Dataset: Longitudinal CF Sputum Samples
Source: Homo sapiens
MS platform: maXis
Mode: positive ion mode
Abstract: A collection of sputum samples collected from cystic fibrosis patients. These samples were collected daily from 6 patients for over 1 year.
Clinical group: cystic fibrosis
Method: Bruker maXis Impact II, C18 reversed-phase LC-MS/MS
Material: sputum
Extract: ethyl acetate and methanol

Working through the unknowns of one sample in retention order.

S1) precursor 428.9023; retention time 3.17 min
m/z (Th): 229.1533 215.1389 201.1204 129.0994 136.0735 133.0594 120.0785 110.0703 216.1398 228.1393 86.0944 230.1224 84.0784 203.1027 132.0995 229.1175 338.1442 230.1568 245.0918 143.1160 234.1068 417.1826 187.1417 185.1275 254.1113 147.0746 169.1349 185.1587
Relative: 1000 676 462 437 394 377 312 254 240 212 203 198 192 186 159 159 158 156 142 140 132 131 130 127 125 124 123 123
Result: Low-mass fragments fit 147.0746 C5H11N2O3+, 86.0944 C5H12N+.

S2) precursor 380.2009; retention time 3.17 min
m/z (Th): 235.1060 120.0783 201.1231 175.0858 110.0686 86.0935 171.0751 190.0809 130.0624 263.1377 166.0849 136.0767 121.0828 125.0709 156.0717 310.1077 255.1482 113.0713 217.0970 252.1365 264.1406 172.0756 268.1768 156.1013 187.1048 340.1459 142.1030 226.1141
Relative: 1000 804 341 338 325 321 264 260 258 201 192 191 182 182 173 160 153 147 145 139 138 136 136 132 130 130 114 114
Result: Low-mass fragments fit 125.0709 C6H9N2O+, 113.0713 C5H9N2O+.

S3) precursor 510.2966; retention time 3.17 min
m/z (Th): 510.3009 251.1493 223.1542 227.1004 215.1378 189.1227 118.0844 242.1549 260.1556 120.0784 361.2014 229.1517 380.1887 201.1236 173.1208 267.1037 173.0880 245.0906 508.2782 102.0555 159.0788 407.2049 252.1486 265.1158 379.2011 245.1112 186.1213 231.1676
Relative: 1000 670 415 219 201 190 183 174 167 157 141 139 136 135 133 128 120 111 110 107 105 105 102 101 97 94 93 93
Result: Low-mass fragments fit 118.0844 C5H12NO2+, 102.0555 C4H8NO2+.

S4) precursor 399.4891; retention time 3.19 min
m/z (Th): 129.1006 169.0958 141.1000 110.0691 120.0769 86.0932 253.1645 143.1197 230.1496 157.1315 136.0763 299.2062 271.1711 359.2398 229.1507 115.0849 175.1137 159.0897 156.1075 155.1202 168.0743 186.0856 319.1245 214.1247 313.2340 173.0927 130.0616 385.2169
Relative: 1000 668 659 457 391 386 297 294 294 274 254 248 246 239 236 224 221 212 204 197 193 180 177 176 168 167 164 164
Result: Low-mass fragments fit 115.0849 C5H11N2O+.

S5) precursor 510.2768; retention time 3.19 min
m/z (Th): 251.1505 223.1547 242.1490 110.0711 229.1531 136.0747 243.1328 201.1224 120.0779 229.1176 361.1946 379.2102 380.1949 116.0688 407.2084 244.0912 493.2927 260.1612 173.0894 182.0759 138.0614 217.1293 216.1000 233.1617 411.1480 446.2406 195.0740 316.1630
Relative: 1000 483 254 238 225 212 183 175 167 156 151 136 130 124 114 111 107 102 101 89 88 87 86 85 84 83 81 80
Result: Low-mass fragments fit 116.0688 C5H10NO2+.

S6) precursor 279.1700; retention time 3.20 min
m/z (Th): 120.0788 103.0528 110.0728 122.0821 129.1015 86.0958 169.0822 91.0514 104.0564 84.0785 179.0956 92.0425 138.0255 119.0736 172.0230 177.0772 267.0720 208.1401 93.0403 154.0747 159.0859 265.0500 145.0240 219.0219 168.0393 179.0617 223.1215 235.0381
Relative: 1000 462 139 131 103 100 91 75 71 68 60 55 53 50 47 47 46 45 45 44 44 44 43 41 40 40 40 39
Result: [M+H]+ of C15H22N2O3; a weak lead is H-Phe-Leu-OH, CC(C)CC(NC(=O)C(N)Cc1ccccc1)C(=O)O or something close to it. Class: Carboxylic acids and derivatives.
Peak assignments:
  129.1015 = C6H13N2O+
  120.0788 = C8H10N+
  103.0528 = C8H7+
  86.0958 = C5H12N+
Chance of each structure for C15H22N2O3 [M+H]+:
  H-Phe-Leu-OH, CC(C)CC(NC(=O)C(N)Cc1ccccc1)C(=O)O (0.15)
  other (0.85)

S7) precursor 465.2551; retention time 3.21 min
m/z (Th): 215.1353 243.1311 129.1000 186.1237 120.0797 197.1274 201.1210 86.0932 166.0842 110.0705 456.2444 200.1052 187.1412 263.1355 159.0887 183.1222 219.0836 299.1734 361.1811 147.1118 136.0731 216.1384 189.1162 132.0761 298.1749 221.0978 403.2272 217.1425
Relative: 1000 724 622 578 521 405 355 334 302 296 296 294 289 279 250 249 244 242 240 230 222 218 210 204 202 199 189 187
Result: Low-mass fragments fit 120.0797 C8H10N+.

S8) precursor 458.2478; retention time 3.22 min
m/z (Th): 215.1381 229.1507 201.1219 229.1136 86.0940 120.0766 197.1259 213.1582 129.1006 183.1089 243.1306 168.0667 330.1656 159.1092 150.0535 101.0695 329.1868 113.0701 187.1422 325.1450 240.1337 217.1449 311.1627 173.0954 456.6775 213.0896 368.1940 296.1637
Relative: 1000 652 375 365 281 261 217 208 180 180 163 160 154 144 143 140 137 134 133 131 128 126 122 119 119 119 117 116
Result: Low-mass fragments fit 113.0701 C5H9N2O+, 101.0695 C4H9N2O+.

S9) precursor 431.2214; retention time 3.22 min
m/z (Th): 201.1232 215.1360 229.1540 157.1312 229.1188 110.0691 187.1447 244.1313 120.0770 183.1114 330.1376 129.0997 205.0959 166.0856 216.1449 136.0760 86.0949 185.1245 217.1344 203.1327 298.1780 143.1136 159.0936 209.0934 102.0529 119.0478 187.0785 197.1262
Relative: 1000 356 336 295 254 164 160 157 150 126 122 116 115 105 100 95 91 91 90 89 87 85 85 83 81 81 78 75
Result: Low-mass fragments fit 102.0529 C4H8NO2+, 86.0949 C5H12N+.

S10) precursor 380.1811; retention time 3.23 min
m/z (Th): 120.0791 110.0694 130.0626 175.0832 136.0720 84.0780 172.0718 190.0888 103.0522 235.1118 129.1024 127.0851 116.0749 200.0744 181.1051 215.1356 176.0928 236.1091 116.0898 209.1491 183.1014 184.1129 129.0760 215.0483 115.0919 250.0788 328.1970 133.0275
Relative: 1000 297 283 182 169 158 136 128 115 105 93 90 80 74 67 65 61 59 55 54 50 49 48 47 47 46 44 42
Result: [M+H]+ of C18H25N3O6; a weak lead is Asp-Phe-Val, CC(C)C(NC(=O)C(Cc1ccccc1)NC(=O)C(N)CC(=O)O)C(=O)O or something close to it. A better scan would help confirm this.
Peak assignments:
  250.0788 = C11H12N3O4+
  236.1091 = C9H18NO6+
  235.1118 = C17H15O+
  215.1356 = C10H19N2O3+
  209.1491 = C8H21N2O4+
  183.1014 = C10H15O3+
  181.1051 = C7H17O5+
  133.0275 = C8H5O2+
  129.1024 = C6H13N2O+
  127.0851 = C6H11N2O+
  120.0791 = C8H10N+
  110.0694 = C5H8N3+
  103.0522 = C8H7+
Chance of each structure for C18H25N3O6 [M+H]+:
  Asp-Phe-Val, CC(C)C(NC(=O)C(Cc1ccccc1)NC(=O)C(N)CC(=O)O)C(=O)O (0.51)
  other (0.49)

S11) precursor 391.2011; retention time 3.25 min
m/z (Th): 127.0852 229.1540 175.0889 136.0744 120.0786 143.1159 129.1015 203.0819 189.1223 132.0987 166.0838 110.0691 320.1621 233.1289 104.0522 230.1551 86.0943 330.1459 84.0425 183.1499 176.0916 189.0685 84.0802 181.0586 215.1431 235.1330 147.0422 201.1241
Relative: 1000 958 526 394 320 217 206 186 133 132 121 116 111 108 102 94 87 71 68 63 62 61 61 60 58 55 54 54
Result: Low-mass fragments fit 84.0802 C5H10N+.

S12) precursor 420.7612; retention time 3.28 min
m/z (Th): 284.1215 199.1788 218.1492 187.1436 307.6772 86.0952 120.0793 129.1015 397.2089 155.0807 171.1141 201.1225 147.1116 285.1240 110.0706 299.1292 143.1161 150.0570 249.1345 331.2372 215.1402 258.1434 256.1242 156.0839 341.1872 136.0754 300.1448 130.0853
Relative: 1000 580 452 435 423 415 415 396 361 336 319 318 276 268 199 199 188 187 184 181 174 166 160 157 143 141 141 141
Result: Low-mass fragments fit 86.0952 C5H12N+.

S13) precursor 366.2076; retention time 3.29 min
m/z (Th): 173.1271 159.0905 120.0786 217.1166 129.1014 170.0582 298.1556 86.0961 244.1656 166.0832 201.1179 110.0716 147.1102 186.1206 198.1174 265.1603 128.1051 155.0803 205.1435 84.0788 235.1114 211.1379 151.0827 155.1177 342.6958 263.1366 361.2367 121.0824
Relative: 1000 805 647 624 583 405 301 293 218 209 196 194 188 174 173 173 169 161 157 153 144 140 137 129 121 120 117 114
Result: Ion formula probably C14H33NNaO8+. Another ion of the same compound would help confirm this.

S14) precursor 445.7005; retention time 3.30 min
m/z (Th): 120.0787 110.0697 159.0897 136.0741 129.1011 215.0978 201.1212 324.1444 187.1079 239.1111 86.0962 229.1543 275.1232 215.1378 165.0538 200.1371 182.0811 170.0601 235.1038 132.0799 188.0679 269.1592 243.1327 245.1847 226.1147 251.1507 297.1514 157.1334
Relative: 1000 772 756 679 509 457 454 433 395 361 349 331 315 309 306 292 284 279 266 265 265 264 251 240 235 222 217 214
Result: Low-mass fragments fit 157.1334 C8H17N2O+, 132.0799 C9H10N+, 86.0962 C5H12N+.

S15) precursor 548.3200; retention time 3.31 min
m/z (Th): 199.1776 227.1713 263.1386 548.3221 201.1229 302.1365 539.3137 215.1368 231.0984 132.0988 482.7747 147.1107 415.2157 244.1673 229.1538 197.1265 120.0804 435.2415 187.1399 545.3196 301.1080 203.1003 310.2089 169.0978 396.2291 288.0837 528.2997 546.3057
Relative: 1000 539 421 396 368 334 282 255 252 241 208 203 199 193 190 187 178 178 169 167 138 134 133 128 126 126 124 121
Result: Low-mass fragments fit 147.1107 C6H15N2O2+, 120.0804 C8H10N+.
